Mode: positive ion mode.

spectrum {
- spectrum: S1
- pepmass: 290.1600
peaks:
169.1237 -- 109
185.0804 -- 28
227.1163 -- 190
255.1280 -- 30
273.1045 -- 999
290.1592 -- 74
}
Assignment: Composition C13H24NO6+; not identified further. This scan alone may not settle the call. Much of the strong signal is not assigned to this ion. RT = 0.1 min

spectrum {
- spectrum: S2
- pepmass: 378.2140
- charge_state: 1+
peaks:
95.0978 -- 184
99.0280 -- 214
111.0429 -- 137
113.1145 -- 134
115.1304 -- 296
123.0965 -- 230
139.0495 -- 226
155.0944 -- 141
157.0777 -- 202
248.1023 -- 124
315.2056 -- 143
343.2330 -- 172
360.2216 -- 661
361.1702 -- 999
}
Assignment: Tentative composition C17H32NO8+. This scan alone may not settle the call. RT = 0.5 min

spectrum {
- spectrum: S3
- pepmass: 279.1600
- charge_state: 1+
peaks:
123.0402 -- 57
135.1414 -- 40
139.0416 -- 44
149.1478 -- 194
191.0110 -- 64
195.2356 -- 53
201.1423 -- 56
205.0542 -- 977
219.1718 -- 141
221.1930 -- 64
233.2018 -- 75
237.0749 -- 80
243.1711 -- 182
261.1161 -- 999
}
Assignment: Composition C16H23O4+; not identified further. This scan alone may not settle the call. Much of the strong signal is not assigned to this ion. RT = 0.8 min

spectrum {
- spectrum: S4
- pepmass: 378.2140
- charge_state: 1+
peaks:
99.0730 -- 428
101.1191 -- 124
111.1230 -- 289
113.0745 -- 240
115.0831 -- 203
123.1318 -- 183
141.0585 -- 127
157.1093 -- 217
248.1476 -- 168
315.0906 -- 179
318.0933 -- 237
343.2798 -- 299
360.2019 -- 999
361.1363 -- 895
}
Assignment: Small ions: 157.1093 C6H13N4O+. RT = 1.0 min

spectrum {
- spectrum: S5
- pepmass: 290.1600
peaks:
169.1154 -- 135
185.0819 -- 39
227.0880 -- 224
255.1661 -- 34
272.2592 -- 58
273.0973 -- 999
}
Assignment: Composition C13H24NO6+; not identified further. This scan alone may not settle the call. Much of the strong signal is not assigned to this ion. RT = 1.2 min

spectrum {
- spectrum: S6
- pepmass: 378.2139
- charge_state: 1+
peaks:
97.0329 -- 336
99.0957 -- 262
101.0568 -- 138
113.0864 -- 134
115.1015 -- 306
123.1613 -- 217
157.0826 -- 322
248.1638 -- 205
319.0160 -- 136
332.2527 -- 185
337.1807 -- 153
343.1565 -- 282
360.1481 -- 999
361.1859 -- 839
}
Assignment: Tentative composition C17H32NO8+. This scan alone may not settle the call. RT = 1.4 min

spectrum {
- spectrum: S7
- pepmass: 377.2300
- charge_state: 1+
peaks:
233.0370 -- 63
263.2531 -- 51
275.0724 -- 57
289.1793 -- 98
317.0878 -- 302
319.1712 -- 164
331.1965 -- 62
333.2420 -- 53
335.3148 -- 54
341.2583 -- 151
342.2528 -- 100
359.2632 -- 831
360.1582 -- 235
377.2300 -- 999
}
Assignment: Tentative composition C20H34NaO5+. This scan alone may not settle the call. Much of the strong signal is not assigned to this ion. RT = 1.8 min

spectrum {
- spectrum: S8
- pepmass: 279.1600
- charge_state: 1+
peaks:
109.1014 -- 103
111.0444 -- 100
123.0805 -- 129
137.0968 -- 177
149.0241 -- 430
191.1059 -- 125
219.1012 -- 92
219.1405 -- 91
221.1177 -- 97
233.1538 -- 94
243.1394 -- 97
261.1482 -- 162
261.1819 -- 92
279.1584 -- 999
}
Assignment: C16H23O4+; most likely C16H22O4 as [M+H]+. No structure assigned. Estimated probability 0.85. RT = 1.8 min.
Candidates for C16H22O4 [M+H]+, with the chance of each: Dibutyl phthalate, CCCCOC(=O)c1ccccc1C(=O)OCCCC 0.14 | none of these 0.86
Peak formulas, by exact mass: 109.1014 C8H13+ | 111.0444 C6H7O2+ | 123.0805 C8H11O+ | 137.0968 C9H13O+ | 149.0241 C8H5O3+ | 221.1177 C13H17O3+ | 233.1538 C15H21O2+ | 243.1394 C16H19O2+ | 279.1584 precursor

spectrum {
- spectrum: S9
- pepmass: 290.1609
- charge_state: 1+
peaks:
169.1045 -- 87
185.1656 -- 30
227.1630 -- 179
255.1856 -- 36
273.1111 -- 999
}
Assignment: Composition C13H24NO6+; not identified further. This scan alone may not settle the call. Much of the strong signal is not assigned to this ion. RT = 1.9 min

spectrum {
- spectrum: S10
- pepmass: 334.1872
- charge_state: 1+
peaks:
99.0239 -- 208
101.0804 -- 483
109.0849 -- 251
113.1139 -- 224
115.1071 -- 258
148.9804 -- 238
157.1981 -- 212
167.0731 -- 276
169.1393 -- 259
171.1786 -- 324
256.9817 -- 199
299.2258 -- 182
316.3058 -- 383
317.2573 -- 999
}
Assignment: Composition C15H28NO7+; not identified further. This scan alone may not settle the call. Much of the strong signal is not assigned to this ion. RT = 1.9 min

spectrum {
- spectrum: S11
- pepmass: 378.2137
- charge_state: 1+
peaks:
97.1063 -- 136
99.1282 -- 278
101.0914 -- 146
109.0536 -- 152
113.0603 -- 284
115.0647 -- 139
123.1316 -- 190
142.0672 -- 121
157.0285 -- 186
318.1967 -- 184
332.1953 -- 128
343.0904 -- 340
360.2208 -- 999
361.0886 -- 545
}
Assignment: Tentative composition C17H32NO8+. This scan alone may not settle the call. RT = 1.9 min

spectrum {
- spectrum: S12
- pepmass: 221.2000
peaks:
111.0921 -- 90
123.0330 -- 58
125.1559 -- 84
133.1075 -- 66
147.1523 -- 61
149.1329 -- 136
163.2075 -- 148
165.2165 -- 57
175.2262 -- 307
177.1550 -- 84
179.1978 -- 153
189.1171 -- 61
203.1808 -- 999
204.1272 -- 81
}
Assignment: Small ions: 149.1329 C11H17+, 111.0921 C6H11N2+. RT = 2.0 min

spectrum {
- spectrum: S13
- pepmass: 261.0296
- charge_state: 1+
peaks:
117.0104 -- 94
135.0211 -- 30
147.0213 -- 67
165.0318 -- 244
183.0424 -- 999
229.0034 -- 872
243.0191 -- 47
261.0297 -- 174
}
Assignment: Probably not a sample metabolite as such: calcium adduct ion, CaC8H13O7+. Estimated probability 0.67. RT = 2.3 min

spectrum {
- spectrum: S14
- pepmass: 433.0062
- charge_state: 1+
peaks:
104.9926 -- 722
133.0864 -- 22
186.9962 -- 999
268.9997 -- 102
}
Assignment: Probably not a sample metabolite as such: salt cluster ion, C10H15O10Na6+. Estimated probability 0.87. RT = 2.7 min

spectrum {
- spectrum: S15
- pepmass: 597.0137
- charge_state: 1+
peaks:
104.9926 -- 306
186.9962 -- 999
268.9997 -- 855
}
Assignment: Probably not a sample metabolite as such: salt cluster ion, C14H21O14Na8+. Estimated probability 0.94. RT = 2.7 min

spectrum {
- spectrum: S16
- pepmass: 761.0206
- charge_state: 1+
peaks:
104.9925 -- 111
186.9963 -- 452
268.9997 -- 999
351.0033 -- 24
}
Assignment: Probably not a sample metabolite as such: salt cluster ion, C18H27O18Na10+. Estimated probability 0.85. RT = 2.7 min

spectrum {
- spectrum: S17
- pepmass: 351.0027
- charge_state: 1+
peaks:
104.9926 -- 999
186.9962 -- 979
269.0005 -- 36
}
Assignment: Probably not a sample metabolite as such: salt cluster ion, C8H12O8Na5+. Estimated probability 0.97. RT = 2.8 min

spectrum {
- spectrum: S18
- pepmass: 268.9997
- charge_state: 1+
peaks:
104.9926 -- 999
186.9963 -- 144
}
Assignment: Probably not a sample metabolite as such: salt cluster ion, C6H9O6Na4+. Estimated probability 0.97. RT = 2.9 min

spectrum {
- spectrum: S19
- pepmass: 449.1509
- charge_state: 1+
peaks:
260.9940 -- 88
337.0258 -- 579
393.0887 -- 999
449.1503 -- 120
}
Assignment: Precursor loses C4H8 to 393.0887. Candidate ion formulas, none certain: C19H31O8P2+ (score 0.15, explains 100%). RT = 3.0 min

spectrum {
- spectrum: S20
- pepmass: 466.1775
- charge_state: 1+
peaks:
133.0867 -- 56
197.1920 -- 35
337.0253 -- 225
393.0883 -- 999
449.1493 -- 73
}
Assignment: Small ions: 133.0867 C6H13O3+. RT = 3.0 min

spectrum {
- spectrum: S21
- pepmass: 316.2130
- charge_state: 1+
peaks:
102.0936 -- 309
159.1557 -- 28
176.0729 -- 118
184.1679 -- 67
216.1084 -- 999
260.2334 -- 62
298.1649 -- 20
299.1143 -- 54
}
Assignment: Composition C16H30NO5+; not identified further. This scan alone may not settle the call. Much of the strong signal is not assigned to this ion. RT = 3.1 min

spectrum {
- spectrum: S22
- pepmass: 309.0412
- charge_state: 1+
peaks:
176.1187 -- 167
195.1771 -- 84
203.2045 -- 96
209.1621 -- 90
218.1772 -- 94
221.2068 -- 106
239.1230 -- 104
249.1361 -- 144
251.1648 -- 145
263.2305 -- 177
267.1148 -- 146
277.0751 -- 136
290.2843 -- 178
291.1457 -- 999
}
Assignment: Composition C15H11ClN2NaO2+; not identified further. This ion alone may not settle the call. RT = 3.3 min

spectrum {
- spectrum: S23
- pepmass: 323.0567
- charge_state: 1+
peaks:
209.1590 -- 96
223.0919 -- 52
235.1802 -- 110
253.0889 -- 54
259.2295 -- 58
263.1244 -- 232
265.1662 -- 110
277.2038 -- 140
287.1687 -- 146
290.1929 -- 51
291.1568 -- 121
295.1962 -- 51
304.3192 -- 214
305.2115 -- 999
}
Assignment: Tentative composition C16H13ClN2NaO2+. This ion alone may not settle the call. RT = 3.3 min

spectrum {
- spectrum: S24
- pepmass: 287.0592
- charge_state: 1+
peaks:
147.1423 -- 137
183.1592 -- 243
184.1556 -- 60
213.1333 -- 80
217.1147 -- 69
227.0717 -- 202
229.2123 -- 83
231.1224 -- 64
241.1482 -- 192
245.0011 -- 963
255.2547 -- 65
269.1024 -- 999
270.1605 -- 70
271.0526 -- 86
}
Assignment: Composition C15H12ClN2O2+; not identified further. This scan alone may not settle the call. RT = 3.4 min

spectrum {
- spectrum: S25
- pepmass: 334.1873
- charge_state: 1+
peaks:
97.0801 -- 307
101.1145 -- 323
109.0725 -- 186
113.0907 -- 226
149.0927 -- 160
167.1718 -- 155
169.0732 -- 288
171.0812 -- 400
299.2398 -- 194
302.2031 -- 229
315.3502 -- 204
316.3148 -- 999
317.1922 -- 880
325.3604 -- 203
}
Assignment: Composition C15H28NO7+; not identified further. This scan alone may not settle the call. Much of the strong signal is not assigned to this ion. RT = 3.5 min

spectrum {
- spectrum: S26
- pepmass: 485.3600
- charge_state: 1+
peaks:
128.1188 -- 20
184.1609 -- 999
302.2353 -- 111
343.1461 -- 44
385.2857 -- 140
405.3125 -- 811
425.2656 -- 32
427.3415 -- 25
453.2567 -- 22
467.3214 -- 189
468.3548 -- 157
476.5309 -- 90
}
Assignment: Composition C26H49N2O6+; not identified further. This scan alone may not settle the call. RT = 3.6 min

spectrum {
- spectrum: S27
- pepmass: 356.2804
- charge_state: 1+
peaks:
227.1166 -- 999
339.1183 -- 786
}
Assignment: Tentative composition C20H38NO4+. RT = 3.7 min

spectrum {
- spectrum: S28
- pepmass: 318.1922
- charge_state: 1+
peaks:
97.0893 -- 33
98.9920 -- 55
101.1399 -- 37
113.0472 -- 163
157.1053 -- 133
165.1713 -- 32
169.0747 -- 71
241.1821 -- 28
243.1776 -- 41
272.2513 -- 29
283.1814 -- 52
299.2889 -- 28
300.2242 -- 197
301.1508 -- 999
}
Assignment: Tentative composition C15H28NO6+. This scan alone may not settle the call. RT = 3.8 min

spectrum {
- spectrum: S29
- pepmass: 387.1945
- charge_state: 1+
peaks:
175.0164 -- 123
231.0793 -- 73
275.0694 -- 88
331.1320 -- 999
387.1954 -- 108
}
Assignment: Precursor loses C4H8 to 331.1320. Candidate ion formulas, none certain: C19H32O6P+ (score 0.58, explains 100%); C24H28NaO3+ (score 0.09, explains 100%). Under C19H32O6P+: main product ions: 331.1320 C15H24O6P+, 275.0694 C11H16O6P+, 231.0793 C10H16O4P+, 175.0164 C6H8O4P+. RT = 3.8 min

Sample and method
MS platform: LTQ Velos ETD
Method: LC-MS/MS lipidomics, positive mode
Run type: pooled QC
Data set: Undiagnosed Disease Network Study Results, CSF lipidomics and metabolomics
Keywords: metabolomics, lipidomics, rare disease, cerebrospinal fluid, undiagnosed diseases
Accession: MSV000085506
